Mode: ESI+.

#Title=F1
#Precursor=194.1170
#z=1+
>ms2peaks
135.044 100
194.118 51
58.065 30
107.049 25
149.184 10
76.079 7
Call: Neutral losses: C3H9N to 135.044. RT = 15.0 min Energy setting: 50.

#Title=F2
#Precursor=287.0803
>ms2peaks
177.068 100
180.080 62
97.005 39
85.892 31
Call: Ion formula probably C9H21O6P2+. A better scan would help confirm this. RT = 14.9 min Energy setting: 50.
Structure candidates for C9H20O6P2 [M+H]+, most likely first: CCC1(COP(C)(=O)OC)COP(C)(=O)OC1 (0.33); none of these (0.67)
Peaks: 177.068 = C7H14O3P+; 97.005 = CH6O3P+

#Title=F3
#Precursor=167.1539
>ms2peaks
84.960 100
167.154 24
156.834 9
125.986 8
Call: Reads as inorganic or metal-containing ion. A better scan would help confirm this. The spectrum may be mixed. RT = 15.0 min Energy setting: 50.

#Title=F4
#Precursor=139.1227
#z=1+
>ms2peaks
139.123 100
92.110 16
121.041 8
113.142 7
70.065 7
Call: Composition C8H15N2+; not identified further. A better scan would help confirm this. RT = 14.8 min Energy setting: 50.

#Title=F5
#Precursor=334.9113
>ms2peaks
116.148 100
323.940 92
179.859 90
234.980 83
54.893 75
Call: Reads as inorganic or metal-containing ion. RT = 14.8 min Energy setting: 50.

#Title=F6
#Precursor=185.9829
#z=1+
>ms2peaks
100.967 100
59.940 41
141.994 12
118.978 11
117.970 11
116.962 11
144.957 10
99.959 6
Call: Reads as inorganic or metal-containing ion. RT = 14.9 min Energy setting: 50.

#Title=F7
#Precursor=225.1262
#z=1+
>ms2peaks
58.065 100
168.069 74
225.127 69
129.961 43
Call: Ion formula probably C8H21N2O3S+. RT = 14.9 min Energy setting: 50.
Peaks: 225.127 = C8H21N2O3S+ precursor; 168.069 = C5H14NO3S+; 58.065 = C3H8N+

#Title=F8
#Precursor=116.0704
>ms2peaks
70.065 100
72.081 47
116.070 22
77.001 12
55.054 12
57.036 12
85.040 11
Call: Tentatively Proline, O=C(O)C1CCCN1 (C5H9NO2, [M+H]+). Likely class: Carboxylic acids and derivatives. The spectrum may be mixed. RT = 14.9 min Energy setting: 50.
Structure candidates for C5H9NO2 [M+H]+, most likely first: Proline, O=C(O)C1CCCN1 (0.65); 2-imino-3-methylbutanoic acid, CC(C)C(=N)C(=O)O (0.04); 2-(prop-1-enylamino)acetic acid, CC=CNCC(=O)O (0.03); none of these (0.28)
Peaks: 116.070 = C5H10NO2+ precursor; 72.081 = C4H10N+; 70.065 = C4H8N+; 55.054 = C4H7+

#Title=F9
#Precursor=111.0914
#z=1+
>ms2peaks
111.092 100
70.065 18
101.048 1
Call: Composition C6H11N2+; not identified further. A better scan would help confirm this. RT = 15.0 min Energy setting: 50.
Peaks: 111.092 = C6H11N2+ precursor; 70.065 = C4H8N+

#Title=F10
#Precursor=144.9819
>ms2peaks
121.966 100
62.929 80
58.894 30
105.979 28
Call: Reads as inorganic or metal-containing ion. The spectrum may be mixed. RT = 14.8 min Energy setting: 50.

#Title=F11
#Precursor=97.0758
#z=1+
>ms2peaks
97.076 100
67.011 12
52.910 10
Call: Composition C5H9N2+; not identified further. A better scan would help confirm this. RT = 14.9 min Energy setting: 50.

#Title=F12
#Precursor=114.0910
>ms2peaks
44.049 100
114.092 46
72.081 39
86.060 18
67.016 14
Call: Ion C6H12NO+, likely [M+H]+ of C6H11NO; structure open. The spectrum may be mixed. RT = 14.9 min Energy setting: 50.
Structure candidates, most likely first: N-acetylpyrrolidine, CC(=O)N1CCCC1 as [M+H]+ (0.08); 1-(2,3-dimethylaziridin-1-yl)ethanone, CC(=O)N1C(C)C1C as [M+H]+ (0.05); N-ethyl-N-(2-hydroxyethyl)acetamide, CCN(CCO)C(C)=O as [M+H-H2O]+ (in silico) (0.04); none of these (0.83)
Peaks: 114.092 = C6H12NO+ precursor; 86.060 = C4H8NO+; 72.081 = C4H10N+; 44.049 = C2H6N+

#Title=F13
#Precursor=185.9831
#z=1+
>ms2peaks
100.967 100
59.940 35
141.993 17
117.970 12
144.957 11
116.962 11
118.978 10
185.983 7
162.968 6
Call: Reads as inorganic or metal-containing ion. RT = 14.9 min Energy setting: 50.

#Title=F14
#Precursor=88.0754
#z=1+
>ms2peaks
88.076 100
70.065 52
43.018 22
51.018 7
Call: Ion C4H10NO+, likely [M+H]+ of C4H9NO; structure open. RT = 14.9 min Energy setting: 50.
Structure candidates for C4H9NO [M+H]+, most likely first: 2-(1-Aziridinyl)ethanol, OCCN1CC1 (0.11); none of these (0.89)
Peaks: 88.076 = C4H10NO+ precursor; 70.065 = C4H8N+; 43.018 = C2H3O+

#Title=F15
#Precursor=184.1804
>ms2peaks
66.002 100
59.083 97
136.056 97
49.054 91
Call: Composition C10H22N3+; not identified further. A better scan would help confirm this. Some main peaks are unassigned, so the spectrum may be mixed. RT = 14.9 min Energy setting: 50.

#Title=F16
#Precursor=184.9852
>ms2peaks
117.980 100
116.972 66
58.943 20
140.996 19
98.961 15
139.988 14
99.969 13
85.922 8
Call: Reads as inorganic or metal-containing ion. RT = 14.9 min Energy setting: 50.

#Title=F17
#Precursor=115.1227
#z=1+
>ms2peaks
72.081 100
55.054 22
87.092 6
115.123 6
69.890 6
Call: Ion C6H15N2+, likely [M+H]+ of C6H14N2; structure open. RT = 15.0 min Energy setting: 50.
Structure candidates for C6H14N2 [M+H]+, most likely first: 2,4,5-trimethylimidazolidine, CC1NC(C)C(C)N1 (0.05); 2-methyl-1,3-diazepane, CC1NCCCCN1 (0.04); N'-ethenylbutane-1,4-diamine, C=CNCCCCN (0.04); 2-(aziridin-1-yl)-2-methylpropan-1-amine, CC(C)(CN)N1CC1 (0.03); none of these (0.84)
Peaks: 115.123 = C6H15N2+ precursor; 87.092 = C4H11N2+; 72.081 = C4H10N+; 55.054 = C4H7+

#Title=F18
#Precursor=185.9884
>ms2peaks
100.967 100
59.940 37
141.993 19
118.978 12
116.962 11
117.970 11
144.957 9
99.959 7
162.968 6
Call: Reads as inorganic or metal-containing ion. The spectrum may be mixed. RT = 15.0 min Energy setting: 50.

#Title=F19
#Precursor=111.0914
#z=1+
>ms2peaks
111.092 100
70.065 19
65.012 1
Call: Composition C6H11N2+; not identified further. A better scan would help confirm this. RT = 14.9 min Energy setting: 50.
Peaks: 111.092 = C6H11N2+ precursor; 70.065 = C4H8N+

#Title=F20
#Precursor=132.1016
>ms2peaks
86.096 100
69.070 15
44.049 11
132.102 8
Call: Likely Leucine, CC(C)CC(N)C(=O)O or a close isomer (C6H13NO2, [M+H]+). Likely class: Carboxylic acids and derivatives. RT = 14.9 min Energy setting: 50.
Structure candidates for C6H13NO2 [M+H]+, most likely first: Leucine, CC(C)CC(N)C(=O)O (0.82); none of these (0.18)
Peaks: 132.102 = C6H14NO2+ precursor; 86.096 = C5H12N+; 69.070 = C5H9+; 44.049 = C2H6N+

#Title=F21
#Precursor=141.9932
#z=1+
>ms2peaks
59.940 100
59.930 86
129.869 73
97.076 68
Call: Reads as inorganic or metal-containing ion. The spectrum may be mixed. RT = 15.0 min Energy setting: 50.

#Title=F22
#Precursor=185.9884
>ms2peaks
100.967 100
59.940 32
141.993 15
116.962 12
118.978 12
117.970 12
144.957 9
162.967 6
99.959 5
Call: Reads as inorganic or metal-containing ion. The spectrum may be mixed. RT = 14.8 min Energy setting: 50.

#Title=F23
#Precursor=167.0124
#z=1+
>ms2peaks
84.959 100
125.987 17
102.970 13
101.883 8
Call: Reads as inorganic or metal-containing ion. RT = 14.9 min Energy setting: 50.

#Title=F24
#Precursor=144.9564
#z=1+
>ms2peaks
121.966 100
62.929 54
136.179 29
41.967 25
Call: Reads as inorganic or metal-containing ion. RT = 14.9 min Energy setting: 50.

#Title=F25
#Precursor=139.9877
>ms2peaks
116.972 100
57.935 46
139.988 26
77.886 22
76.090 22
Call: Reads as inorganic or metal-containing ion. RT = 14.8 min Energy setting: 50.

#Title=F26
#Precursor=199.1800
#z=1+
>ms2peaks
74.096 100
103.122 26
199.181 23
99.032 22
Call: Ion formula probably C11H23N2O+. RT = 15.0 min Energy setting: 50.
Peaks: 199.181 = C11H23N2O+ precursor; 103.122 = C5H15N2+; 74.096 = C4H12N+

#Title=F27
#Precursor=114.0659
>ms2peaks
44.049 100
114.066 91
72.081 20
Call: [M+H]+ of C4H7N3O, probably Creatinine, CN1CC(=O)NC1=N. Likely class: Carboxylic acids and derivatives. The spectrum may be mixed. RT = 14.9 min Energy setting: 50.
Structure candidates for C4H7N3O [M+H]+, most likely first: Creatinine, CN1CC(=O)NC1=N (0.86); none of these (0.14)
Peaks: 114.066 = C4H8N3O+ precursor; 44.049 = C2H6N+

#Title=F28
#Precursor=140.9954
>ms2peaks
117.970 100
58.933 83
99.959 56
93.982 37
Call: Reads as inorganic or metal-containing ion. RT = 15.0 min Energy setting: 50.

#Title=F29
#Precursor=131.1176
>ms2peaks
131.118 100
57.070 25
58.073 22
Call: Ion C6H15N2O+, likely [M+H]+ of C6H14N2O; structure open. RT = 15.0 min Energy setting: 50.
Peaks: 131.118 = C6H15N2O+ precursor; 57.070 = C4H9+

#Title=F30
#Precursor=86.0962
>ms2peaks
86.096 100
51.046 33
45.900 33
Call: Composition C5H12N+; not identified further. A better scan would help confirm this. RT = 14.8 min Energy setting: 50.

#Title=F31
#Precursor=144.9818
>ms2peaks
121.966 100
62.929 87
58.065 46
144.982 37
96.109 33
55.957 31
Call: Reads as inorganic or metal-containing ion. The spectrum may be mixed. RT = 14.9 min Energy setting: 50.

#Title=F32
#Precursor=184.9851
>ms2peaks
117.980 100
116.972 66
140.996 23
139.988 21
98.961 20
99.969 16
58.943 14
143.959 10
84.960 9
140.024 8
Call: Reads as inorganic or metal-containing ion. RT = 14.9 min Energy setting: 50.

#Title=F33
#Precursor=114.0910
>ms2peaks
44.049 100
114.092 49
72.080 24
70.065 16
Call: Ion C6H12NO+, likely [M+H]+ of C6H11NO; structure open. The spectrum may be mixed. RT = 15.0 min Energy setting: 50.
Peaks: 114.092 = C6H12NO+ precursor; 72.080 = C4H10N+; 70.065 = C4H8N+; 44.049 = C2H6N+

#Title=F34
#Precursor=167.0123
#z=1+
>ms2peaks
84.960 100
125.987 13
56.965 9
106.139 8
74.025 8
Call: Reads as inorganic or metal-containing ion. RT = 15.0 min Energy setting: 50.

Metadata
Acquired on: Thermo Orbitrap Exploris 240
Run type: blank
Study: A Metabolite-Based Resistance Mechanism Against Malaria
